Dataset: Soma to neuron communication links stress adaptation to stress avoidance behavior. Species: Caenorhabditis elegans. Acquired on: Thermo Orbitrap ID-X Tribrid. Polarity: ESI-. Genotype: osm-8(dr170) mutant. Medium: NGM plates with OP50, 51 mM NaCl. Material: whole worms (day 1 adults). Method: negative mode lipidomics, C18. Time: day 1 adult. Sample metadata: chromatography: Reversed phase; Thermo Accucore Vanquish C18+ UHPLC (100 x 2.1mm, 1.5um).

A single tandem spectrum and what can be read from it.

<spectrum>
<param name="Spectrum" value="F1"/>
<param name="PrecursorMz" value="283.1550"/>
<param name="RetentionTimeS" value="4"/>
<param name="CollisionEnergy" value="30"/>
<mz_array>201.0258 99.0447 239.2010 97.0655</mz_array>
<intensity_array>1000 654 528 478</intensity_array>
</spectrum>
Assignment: Ion formula C15H23O5-; adduct and structure open. This scan alone may not settle the call. The spectrum may be mixed.
